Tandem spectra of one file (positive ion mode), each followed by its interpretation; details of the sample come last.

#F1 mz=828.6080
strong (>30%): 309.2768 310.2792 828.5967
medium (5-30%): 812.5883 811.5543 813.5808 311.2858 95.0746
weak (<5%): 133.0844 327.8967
[M+NH4]+ of C42H82O14; a weak lead is CCCCCCCCC=CCCCCCCCC(=O)OCCOCCOCCOCCOCCOCCOCCOCCOCCOCCOCCOCCO or something close to it. This scan alone may not settle the call. It comes off at 1870 s.
Possible structures for C42H82O14 [M+NH4]+ (probability): CCCCCCCCC=CCCCCCCCC(=O)OCCOCCOCCOCCOCCOCCOCCOCCOCCOCCOCCOCCO (0.50) | CCCCCCCCC=CCCCCCCCC(=O)C(O)COCCOCCOCCOCCOCCOCCOCCOCCOCCOCCOCCO (0.04) | not listed (0.46)
Assigned peaks: 828.5967 C42H86NO14+ (precursor) | 309.2768 C20H37O2+ | 133.0844 C6H13O3+

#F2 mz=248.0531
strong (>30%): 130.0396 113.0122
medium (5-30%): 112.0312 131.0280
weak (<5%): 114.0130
[M+H]+ of C8H10FN3O3S; best candidate, uncertain: Emtricitabine, Nc1nc(=O)n(C2CSC(CO)O2)cc1F. Class: Nucleoside and nucleotide analogues. It comes off at 1870 s.
Possible structures for C8H10FN3O3S [M+H]+ (probability): Emtricitabine, Nc1nc(=O)n(C2CSC(CO)O2)cc1F (0.64) | O=c1ncc(F)c(NC2CSC(CO)O2)[nH]1 (0.06) | not listed (0.30)
Assigned peaks: 131.0280 C4H7N2OS+ | 113.0122 C4H2FN2O+

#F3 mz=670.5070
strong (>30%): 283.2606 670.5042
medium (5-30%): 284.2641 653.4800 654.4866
[M+NH4]+ of C34H68O11; a weak lead is CCCCCCCCCCCCCCCC(=O)OCCOCCOCCOCCOCCOCCOCCOCCOCCO or something close to it. Class: Fatty Acyls. It comes off at 1866 s.
Possible structures for C34H68O11 [M+NH4]+ (probability): CCCCCCCCCCCCCCCC(=O)OCCOCCOCCOCCOCCOCCOCCOCCOCCO (0.69) | not listed (0.31)
Assigned peaks: 670.5042 C34H72NO11+ (precursor) | 653.4800 C34H69O11+ (NH3 lost) | 283.2606 C18H35O2+

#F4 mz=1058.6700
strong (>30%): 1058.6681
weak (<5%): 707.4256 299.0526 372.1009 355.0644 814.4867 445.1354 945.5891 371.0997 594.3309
C53H93N7NaO13+; most likely C53H93N7O13 as [M+Na]+. No structure assigned. Class: Peptidomimetics. It comes off at 1862 s.
Possible structures for C53H93N7O13 [M+Na]+ (probability): Surfactin C, CC(C)CCCCCCCCCC1CC(O)=NC(CCC(=O)O)C(O)=NC(CC(C)C)C(O)=NC(CC(C)C)C(O)=NC(C(C)C)C(O)=NC(CC(=O)O)C(O)=NC(CC(C)C)C(O)=NC(CC(C)C)C(=O)O1 (0.26) | not listed (0.74)

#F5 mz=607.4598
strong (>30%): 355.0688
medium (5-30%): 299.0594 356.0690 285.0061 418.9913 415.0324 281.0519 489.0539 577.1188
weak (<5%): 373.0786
Reads as siloxane background ion. It comes off at 1855 s.

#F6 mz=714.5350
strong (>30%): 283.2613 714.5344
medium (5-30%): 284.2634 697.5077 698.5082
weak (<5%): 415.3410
[M+NH4]+ of C36H72O12; a weak lead is CCCCCCCCCCCCCCCC(=O)OCCOCCOCCOCCOCCOCCOCCOCCOCCOCCO or something close to it. Class: Fatty Acyls. It comes off at 1863 s.
Possible structures for C36H72O12 [M+NH4]+ (probability): CCCCCCCCCCCCCCCC(=O)OCCOCCOCCOCCOCCOCCOCCOCCOCCOCCO (0.70) | not listed (0.30)
Assigned peaks: 714.5344 C36H76NO12+ (precursor) | 697.5077 C36H73O12+ (NH3 lost) | 283.2613 C18H35O2+

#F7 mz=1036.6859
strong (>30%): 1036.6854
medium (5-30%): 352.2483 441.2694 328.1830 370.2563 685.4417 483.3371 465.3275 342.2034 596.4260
[M+H]+ of C53H93N7O13; a weak lead is Pumilacidin B, CC(C)CCCCCCCCCC1CC(=O)NC(CCC(=O)O)C(=O)NC(CC(C)C)C(=O)NC(CC(C)C)C(=O)NC(CC(C)C)C(=O)NC(CC(=O)O)C(=O)NC(CC(C)C)C(=O)NC(C(C)C)C(=O)O1 or something close to it. It comes off at 1860 s.

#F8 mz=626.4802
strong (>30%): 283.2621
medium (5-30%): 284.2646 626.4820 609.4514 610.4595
Likely CCCCCCCCCCCCCCCC(=O)OCCOCCOCCOCCOCCOCCOCCOCCO or a close isomer (C32H64O10, [M+NH4]+). It comes off at 1872 s.
Possible structures for C32H64O10 [M+NH4]+ (probability): CCCCCCCCCCCCCCCC(=O)OCCOCCOCCOCCOCCOCCOCCOCCO (0.73) | not listed (0.27)
Assigned peaks: 626.4820 C32H68NO10+ (precursor) | 609.4514 C32H65O10+ (NH3 lost) | 283.2621 C18H35O2+

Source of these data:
Species: Bacillus velezensis
Instrument: micrOTOF-Q II
Preparation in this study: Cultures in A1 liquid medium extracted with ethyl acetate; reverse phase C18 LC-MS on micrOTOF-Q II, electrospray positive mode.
Sample: method: C18 reverse phase, ESI positive, micrOTOF-Q II; extract: ethyl acetate; material: bacterial culture extract; insecticidal activity class: C; medium: A1 liquid medium
Title: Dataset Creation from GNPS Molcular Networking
Tags: Marine, Bacteria
